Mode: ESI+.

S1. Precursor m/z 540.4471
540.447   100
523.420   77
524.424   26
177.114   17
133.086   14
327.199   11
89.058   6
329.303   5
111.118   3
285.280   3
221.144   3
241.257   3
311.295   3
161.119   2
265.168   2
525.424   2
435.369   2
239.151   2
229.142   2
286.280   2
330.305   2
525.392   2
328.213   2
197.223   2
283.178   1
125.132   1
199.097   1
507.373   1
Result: Best ion formula, uncertain: C28H62NO8+. Confidence 0.78. Retention 7.2 min.
Assigned peaks: 111.118: C8H15+ | 285.280: C18H37O2+ | 327.199: C14H31O8+ | 523.420: C28H59O8+ (loss of NH3) | 540.447: C28H62NO8+ (precursor)

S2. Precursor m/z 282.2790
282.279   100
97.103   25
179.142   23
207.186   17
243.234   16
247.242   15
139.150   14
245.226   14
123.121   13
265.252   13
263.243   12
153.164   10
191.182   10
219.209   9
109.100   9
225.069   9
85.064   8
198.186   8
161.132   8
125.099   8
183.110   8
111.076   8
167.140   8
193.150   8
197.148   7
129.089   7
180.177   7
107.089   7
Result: Best ion formula, uncertain: C18H36NO+. Retention 7.2 min.

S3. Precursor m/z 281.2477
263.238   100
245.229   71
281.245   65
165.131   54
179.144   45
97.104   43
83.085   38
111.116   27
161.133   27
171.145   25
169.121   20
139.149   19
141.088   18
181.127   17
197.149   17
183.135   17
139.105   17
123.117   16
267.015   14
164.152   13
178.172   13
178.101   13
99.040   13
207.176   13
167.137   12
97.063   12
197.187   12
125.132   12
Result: Ion formula C18H33O2+; adduct and structure open. Retention 7.2 min.

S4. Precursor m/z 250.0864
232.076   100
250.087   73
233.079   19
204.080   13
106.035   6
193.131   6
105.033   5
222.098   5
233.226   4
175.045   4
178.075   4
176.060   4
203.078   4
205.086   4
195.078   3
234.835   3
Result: C16H12NO2+; most likely C16H11NO2 as [M+H]+. No structure assigned. This scan alone may not settle the call. Confidence 0.92. Retention 7.2 min.
Assigned peaks: 105.033: C7H5O+ | 204.080: C15H10N+ (loss of CH2O2) | 232.076: C16H10NO+ (loss of H2O) | 250.087: C16H12NO2+ (precursor)

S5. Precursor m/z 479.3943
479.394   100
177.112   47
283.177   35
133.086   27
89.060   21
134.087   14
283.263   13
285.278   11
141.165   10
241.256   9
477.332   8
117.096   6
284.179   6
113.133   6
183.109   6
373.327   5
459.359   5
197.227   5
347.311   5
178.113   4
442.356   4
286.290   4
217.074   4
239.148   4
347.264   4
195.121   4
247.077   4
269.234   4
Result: C26H55O7+; most likely C26H54O7 as [M+H]+. No structure assigned. Confidence 0.73. Retention 7.2 min.
Assigned peaks: 113.133: C8H17+ | 197.227: C14H29+ | 239.148: C10H23O6+ | 283.177: C12H27O7+ | 285.278: C18H37O2+ | 479.394: C26H55O7+ (precursor)
Candidates for C26H54O7 [M+H]+, with the chance of each: 3,6,9,12,15,18-Hexaoxadotriacontan-1-ol, CCCCCCCCCCCCCCOCCOCCOCCOCCOCCOCCO: 38% | CC(C)(C)OCCCCCCCCCCCCOCCOCCOCCOCCOCCO: 7% | CCCCCCCCCCCCCCC(O)COCCOCCOCCOCCOCCO: 6% | CCCCCCCCCCOCCOCCOCCOCCOCCOCCCCCCO: 6% | CCCCCCCCOCCOCCOCCOCCOCCOCCOCCCCCC: 6% | other: 37%

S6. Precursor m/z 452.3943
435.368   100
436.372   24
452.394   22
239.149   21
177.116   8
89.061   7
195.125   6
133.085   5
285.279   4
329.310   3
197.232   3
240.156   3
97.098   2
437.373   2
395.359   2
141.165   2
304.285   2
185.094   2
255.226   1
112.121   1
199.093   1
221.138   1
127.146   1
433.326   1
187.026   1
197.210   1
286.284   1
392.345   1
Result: [M+NH4]+ of C24H50O6; a weak lead is CCCCCCCCCCCCCCOCCOCCOCCOCCOCCO or something close to it. Likely class: Organooxygen compounds. Confidence 0.65. Retention 7.3 min.
Assigned peaks: 239.149: C10H23O6+ | 435.368: C24H51O6+ (loss of NH3) | 452.394: C24H54NO6+ (precursor)
Candidates for C24H50O6 [M+NH4]+, with the chance of each: CCCCCCCCCCCCCCOCCOCCOCCOCCOCCO: 65% | other: 35%

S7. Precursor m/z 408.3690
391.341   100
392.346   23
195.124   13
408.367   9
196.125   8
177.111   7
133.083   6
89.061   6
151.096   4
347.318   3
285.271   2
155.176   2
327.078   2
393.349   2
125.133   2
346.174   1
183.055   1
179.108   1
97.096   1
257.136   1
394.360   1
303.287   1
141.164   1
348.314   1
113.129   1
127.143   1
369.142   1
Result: [M+NH4]+ of C22H46O5; a weak lead is 2-[2-[2-(2-tetradecoxyethoxy)ethoxy]ethoxy]ethanol, CCCCCCCCCCCCCCOCCOCCOCCOCCO or something close to it. Likely class: Organooxygen compounds. Confidence 0.61. Retention 7.3 min.
Assigned peaks: 195.124: C8H19O5+ | 391.341: C22H47O5+ (loss of NH3) | 408.367: C22H50NO5+ (precursor)
Candidates for C22H46O5 [M+NH4]+, with the chance of each: 2-[2-[2-(2-tetradecoxyethoxy)ethoxy]ethoxy]ethanol, CCCCCCCCCCCCCCOCCOCCOCCOCCO: 61% | other: 39%

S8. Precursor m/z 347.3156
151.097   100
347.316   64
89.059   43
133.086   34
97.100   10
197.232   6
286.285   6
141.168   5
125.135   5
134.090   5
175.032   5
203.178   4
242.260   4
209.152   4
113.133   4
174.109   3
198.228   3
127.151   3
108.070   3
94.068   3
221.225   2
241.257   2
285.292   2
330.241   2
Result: [M+H]+ of C20H42O4; probably 2-[2-(2-tetradecoxyethoxy)ethoxy]ethanol, CCCCCCCCCCCCCCOCCOCCOCCO or a near isomer. Confidence 0.70. Retention 7.3 min.
Assigned peaks: 97.100: C7H13+ | 151.097: C6H15O4+ | 347.316: C20H43O4+ (precursor)
Candidates for C20H42O4 [M+H]+, with the chance of each: 2-[2-(2-tetradecoxyethoxy)ethoxy]ethanol, CCCCCCCCCCCCCCOCCOCCOCCO: 70% | other: 30%

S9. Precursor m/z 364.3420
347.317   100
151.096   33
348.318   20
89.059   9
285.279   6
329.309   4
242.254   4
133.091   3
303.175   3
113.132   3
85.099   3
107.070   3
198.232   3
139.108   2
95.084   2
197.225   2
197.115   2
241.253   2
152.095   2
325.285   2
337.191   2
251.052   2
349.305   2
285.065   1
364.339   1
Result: C20H46NO4+; most likely C20H42O4 as [M+NH4]+. No structure assigned. This scan alone may not settle the call. Confidence 0.84. Retention 7.3 min.
Assigned peaks: 151.096: C6H15O4+ | 285.279: C18H37O2+ (loss of C2H9NO2) | 347.317: C20H43O4+ (loss of NH3) | 364.339: C20H46NO4+ (precursor)
Candidates for C20H42O4 [M+NH4]+, with the chance of each: 2-[2-(2-tetradecoxyethoxy)ethoxy]ethanol, CCCCCCCCCCCCCCOCCOCCOCCO: 36% | CC(C)CCCCCCCCCCCOCCOCCOCCO (in silico): 3% | other: 61%

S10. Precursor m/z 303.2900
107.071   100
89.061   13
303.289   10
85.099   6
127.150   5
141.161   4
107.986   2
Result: [M+H]+ of C18H38O3; a weak lead is 2-(2-tetradecoxyethoxy)ethanol, CCCCCCCCCCCCCCOCCOCCO or something close to it. Confidence 0.52. Retention 7.3 min.
Assigned peaks: 107.071: C4H11O3+ | 303.289: C18H39O3+ (precursor)
Candidates for C18H38O3 [M+H]+, with the chance of each: 2-(2-tetradecoxyethoxy)ethanol, CCCCCCCCCCCCCCOCCOCCO: 52% | other: 48%

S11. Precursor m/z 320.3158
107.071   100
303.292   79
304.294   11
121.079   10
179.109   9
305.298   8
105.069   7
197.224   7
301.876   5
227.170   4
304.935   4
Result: [M+NH4]+ of C18H38O3; a weak lead is 2-(2-tetradecoxyethoxy)ethanol, CCCCCCCCCCCCCCOCCOCCO or something close to it. This scan alone may not settle the call. Confidence 0.56. Retention 7.3 min.
Assigned peaks: 107.071: C4H11O3+
Candidates for C18H38O3 [M+NH4]+, with the chance of each: 2-(2-tetradecoxyethoxy)ethanol, CCCCCCCCCCCCCCOCCOCCO: 56% | other: 44%

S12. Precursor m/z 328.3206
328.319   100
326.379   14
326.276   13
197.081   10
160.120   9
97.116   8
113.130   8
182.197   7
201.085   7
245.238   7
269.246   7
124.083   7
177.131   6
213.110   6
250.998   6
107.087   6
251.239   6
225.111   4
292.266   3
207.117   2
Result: Best ion formula, uncertain: C20H42NO2+. Retention 7.4 min.

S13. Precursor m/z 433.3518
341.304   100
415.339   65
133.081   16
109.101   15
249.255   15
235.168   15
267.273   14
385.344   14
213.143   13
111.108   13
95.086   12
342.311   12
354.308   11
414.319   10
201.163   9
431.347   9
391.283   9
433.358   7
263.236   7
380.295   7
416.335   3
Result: C24H49O6+; most likely C24H48O6 as [M+H]+. No structure assigned. Confidence 0.85. Retention 7.4 min.
Assigned peaks: 95.086: C7H11+ | 109.101: C8H13+ | 201.163: C15H21+ | 235.168: C15H23O2+ | 341.304: C21H41O3+ (loss of C3H8O3) | 415.339: C24H47O5+ (loss of H2O)
Candidates for C24H48O6 [M+H]+, with the chance of each: 3-(2,3-Dihydroxypropoxy)-2-hydroxypropyl stearate, CCCCCCCCCCCCCCCCCC(=O)OCC(O)COCC(O)CO: 43% | [2-(2,3-dihydroxypropoxy)-3-hydroxypropyl] octadecanoate, CCCCCCCCCCCCCCCCCC(=O)OCC(CO)OCC(O)CO: 11% | CC(C)CCCCCCCCCCCCCCC(=O)OCC(O)COCC(O)CO: 10% | CCCCCCCCCCCCCCCCCC(=O)OC(CO)COCC(O)CO: 6% | other: 30%

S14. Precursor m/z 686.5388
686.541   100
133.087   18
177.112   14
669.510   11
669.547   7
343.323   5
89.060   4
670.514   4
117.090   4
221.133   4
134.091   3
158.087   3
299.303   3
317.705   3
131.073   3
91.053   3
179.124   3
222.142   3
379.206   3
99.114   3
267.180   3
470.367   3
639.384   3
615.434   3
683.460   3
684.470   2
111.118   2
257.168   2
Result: Best ion formula, uncertain: C35H76NO11+. Confidence 0.75. Retention 7.4 min.
Assigned peaks: 89.060: C4H9O2+ | 91.053: C7H7+ | 111.118: C8H15+ | 117.090: C6H13O2+ | 133.087: C6H13O3+ | 177.112: C8H17O4+ | 221.133: C17H17+ | 222.142: C17H18+• | 267.180: C12H27O6+ | 669.510: C35H73O11+ (loss of NH3) | 686.541: C35H76NO11+ (precursor)

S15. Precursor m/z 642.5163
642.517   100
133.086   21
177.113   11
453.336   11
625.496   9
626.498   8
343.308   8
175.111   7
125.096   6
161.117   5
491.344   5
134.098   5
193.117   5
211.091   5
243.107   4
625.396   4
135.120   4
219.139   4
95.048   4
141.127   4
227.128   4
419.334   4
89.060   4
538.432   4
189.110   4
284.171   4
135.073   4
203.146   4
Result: Best ion formula, uncertain: C33H72NO10+. This scan alone may not settle the call. Retention 7.4 min.

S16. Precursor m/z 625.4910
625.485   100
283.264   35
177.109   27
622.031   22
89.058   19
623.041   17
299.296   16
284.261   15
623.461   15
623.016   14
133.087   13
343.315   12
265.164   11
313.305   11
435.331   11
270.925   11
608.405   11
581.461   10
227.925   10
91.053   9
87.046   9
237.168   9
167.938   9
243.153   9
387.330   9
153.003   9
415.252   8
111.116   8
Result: Best ion formula, uncertain: C33H69O10+. Another ion of the same compound would help confirm this. Retention 7.5 min.

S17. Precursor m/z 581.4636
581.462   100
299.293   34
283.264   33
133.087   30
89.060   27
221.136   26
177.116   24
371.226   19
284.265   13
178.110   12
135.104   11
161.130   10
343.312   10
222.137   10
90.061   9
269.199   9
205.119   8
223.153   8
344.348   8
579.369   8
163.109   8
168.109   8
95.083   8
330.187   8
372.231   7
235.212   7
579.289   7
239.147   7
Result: Best ion formula, uncertain: C31H65O9+. This scan alone may not settle the call. Retention 7.5 min.

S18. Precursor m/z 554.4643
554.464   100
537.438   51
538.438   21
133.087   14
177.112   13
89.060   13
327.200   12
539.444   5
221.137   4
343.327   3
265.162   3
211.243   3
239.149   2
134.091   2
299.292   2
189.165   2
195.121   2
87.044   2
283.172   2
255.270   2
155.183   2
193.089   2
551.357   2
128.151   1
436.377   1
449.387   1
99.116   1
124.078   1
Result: [M+NH4]+ of C29H60O8; a weak lead is CCCCCCCCCCCCCCCOCCOCCOCCOCCOCCOCCOCCO or something close to it. Confidence 0.64. Retention 7.5 min.
Assigned peaks: 211.243: C15H31+ | 239.149: C10H23O6+ | 265.162: C12H25O6+ | 327.200: C14H31O8+ | 537.438: C29H61O8+ (loss of NH3) | 554.464: C29H64NO8+ (precursor)
Candidates for C29H60O8 [M+NH4]+, with the chance of each: CCCCCCCCCCCCCCCOCCOCCOCCOCCOCCOCCOCCO: 64% | other: 36%

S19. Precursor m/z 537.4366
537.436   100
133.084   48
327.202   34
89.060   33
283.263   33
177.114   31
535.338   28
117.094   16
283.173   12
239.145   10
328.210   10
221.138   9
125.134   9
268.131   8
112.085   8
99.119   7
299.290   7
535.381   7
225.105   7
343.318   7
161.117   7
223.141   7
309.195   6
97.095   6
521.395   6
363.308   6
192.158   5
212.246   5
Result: Best ion formula, uncertain: C29H61O8+. Retention 7.5 min.

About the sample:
Organism or sample type: Homo sapiens
Instrument: maXis
Study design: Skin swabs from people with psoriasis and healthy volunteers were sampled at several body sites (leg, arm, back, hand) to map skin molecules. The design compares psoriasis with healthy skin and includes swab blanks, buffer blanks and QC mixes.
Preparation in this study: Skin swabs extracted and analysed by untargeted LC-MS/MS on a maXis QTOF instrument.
Sample: clinical group: psoriasis; material: skin swab
Study: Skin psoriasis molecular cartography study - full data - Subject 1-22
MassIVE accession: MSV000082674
